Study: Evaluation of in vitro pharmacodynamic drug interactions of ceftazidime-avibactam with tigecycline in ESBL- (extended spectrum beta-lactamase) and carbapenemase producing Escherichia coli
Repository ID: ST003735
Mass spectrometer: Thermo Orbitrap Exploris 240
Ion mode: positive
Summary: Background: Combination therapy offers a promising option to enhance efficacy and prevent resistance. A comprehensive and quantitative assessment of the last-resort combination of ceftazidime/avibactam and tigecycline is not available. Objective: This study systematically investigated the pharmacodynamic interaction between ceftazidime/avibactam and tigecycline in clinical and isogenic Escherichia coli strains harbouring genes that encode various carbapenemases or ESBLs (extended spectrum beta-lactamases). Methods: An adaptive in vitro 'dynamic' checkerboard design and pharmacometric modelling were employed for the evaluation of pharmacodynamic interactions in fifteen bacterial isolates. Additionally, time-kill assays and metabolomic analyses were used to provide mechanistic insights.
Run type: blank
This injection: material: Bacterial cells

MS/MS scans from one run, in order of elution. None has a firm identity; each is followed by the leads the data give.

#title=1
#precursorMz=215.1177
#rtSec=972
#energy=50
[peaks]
[48.727,6]
[55.674,5]
[70.065,100] (C4H8N+)
[72.665,5]
[74.762,5]
[85.541,5]
[93.495,6]
[144.692,6]
[187.122,7]
[206.799,7]
Call: Likely formula C13H14N2O ([M+H]+, ion C13H15N2O+). The spectrum may be mixed.

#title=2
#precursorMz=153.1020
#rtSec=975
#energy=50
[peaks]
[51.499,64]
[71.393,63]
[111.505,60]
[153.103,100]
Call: Tentative composition C8H13N2O+. Possibly formed in the source. Much of the strong signal is not assigned to this ion.

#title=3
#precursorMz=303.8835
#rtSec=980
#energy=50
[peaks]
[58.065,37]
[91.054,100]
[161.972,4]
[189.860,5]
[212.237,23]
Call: No annotation.

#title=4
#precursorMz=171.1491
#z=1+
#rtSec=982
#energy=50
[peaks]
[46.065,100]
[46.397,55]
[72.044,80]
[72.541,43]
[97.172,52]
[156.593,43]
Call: Composition C9H19N2O+; not identified further. This scan alone may not settle the call. Much of the strong signal is not assigned to this ion.

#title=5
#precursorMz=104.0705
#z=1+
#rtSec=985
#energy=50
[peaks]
[56.050,75] (C3H6N+)
[58.065,43] (C3H8N+)
[60.081,25] (C3H10N+)
[61.011,100]
Call: Likely formula C4H9NO2 ([M+H]+, ion C4H10NO2+).
Structure candidates for C4H9NO2 [M+H]+, most likely first: (3-aminooxetan-3-yl)methanol, NC1(CO)COC1: 0.11 | not listed: 0.89

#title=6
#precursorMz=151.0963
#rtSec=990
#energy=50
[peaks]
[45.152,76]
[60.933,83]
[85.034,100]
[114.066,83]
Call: Tentative composition C6H15O4+. Much of the strong signal is not assigned to this ion. The spectrum may be mixed.

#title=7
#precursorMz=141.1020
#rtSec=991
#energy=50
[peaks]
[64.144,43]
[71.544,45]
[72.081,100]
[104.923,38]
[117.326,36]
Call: Composition C7H13N2O+; not identified further. This scan alone may not settle the call. Much of the strong signal is not assigned to this ion. The spectrum may be mixed.

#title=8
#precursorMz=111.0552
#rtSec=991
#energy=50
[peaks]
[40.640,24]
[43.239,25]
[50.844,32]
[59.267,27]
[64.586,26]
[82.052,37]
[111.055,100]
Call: Tentative composition C5H7N2O+. This scan alone may not settle the call.

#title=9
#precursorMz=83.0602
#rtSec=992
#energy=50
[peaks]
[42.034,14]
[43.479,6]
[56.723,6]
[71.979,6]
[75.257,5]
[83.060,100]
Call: Composition C4H7N2+; not identified further. This scan alone may not settle the call.

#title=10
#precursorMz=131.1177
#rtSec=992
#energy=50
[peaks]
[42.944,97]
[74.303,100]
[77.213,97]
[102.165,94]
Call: Composition C6H15N2O+; not identified further. This scan alone may not settle the call. Much of the strong signal is not assigned to this ion.

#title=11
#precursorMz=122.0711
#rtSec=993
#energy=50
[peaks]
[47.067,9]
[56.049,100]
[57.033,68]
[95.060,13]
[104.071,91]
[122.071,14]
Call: No annotation. The spectrum may be mixed.

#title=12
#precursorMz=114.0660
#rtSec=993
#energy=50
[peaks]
[43.980,43]
[44.050,95] (C2H6N+)
[56.906,51]
[114.066,100] (C4H8N3O+ (precursor))
Call: Likely formula C4H7N3O ([M+H]+, ion C4H8N3O+). The spectrum may be mixed.
Structure candidates for C4H7N3O [M+H]+, most likely first: Creatinine, CN1CC(=O)NC1=N: 0.26 | not listed: 0.74

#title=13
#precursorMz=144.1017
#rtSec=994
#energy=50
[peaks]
[52.364,56]
[78.550,49]
[87.566,54]
[98.060,76] (C5H8NO+)
[98.097,100] (C6H12N+)
Call: Composition C7H14NO2+; not identified further. This scan alone may not settle the call. The spectrum may be mixed.

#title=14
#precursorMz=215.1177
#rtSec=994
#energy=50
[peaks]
[70.065,100] (C4H8N+)
[85.015,4]
[187.123,10] (C12H15N2+)
[189.862,5]
Call: Likely formula C13H14N2O ([M+H]+, ion C13H15N2O+). The spectrum may be mixed.

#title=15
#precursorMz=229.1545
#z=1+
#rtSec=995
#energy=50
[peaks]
[70.065,100] (C4H8N+)
Call: Tentative composition C11H21N2O3+.

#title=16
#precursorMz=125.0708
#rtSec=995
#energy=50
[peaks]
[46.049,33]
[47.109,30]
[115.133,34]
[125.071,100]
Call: Tentative composition C6H9N2O+. This scan alone may not settle the call.

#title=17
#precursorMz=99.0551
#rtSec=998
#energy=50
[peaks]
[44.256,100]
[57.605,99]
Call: Tentative composition C4H7N2O+. Possibly formed in the source. Much of the strong signal is not assigned to this ion.

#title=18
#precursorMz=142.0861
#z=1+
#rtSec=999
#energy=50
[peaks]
[51.518,36]
[70.065,100] (C4H8N+)
[79.195,34]
[96.081,46] (C6H10N+)
Call: Composition C7H12NO2+; not identified further.
Structure candidates for C7H11NO2 [M+H]+, most likely first: CC1OC(=O)C2CCCN12: 0.14 | not listed: 0.86

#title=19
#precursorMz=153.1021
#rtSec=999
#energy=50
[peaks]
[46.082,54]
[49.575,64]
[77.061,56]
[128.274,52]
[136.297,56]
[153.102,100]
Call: Tentative composition C8H13N2O+. Possibly formed in the source. Much of the strong signal is not assigned to this ion.

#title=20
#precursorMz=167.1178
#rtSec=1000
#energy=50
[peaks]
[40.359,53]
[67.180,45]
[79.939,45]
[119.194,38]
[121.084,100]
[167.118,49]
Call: Tentative composition C9H15N2O+. This scan alone may not settle the call. Much of the strong signal is not assigned to this ion. The spectrum may be mixed.

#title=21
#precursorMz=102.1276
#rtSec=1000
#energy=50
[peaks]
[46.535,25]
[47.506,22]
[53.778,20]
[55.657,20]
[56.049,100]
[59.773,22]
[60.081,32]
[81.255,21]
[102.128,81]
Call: Likely formula C6H15N ([M+H]+, ion C6H16N+).

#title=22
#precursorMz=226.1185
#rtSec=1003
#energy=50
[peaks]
[58.984,90]
[70.065,100] (C4H8N+)
Call: Composition C10H16N3O3+; not identified further. Another ion of the same compound would help confirm this. The spectrum may be mixed.

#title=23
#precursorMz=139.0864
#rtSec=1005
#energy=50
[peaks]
[70.065,94] (C4H8N+)
[83.097,36]
[132.922,40]
[139.087,100] (C7H11N2O+ (precursor))
Call: Likely formula C7H10N2O ([M+H]+, ion C7H11N2O+). The spectrum may be mixed.

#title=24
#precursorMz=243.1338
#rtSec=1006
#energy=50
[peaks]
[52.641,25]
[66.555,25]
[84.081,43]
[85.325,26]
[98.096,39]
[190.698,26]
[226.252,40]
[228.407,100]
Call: Composition C11H19N2O4+; not identified further. This scan alone may not settle the call. Much of the strong signal is not assigned to this ion. The spectrum may be mixed.

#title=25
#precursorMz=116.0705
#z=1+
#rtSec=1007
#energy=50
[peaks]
[70.065,100] (C4H8N+)
[116.071,22] (C5H10NO2+ (precursor))
Call: Composition C5H10NO2+; not identified further. Another ion of the same compound would help confirm this.
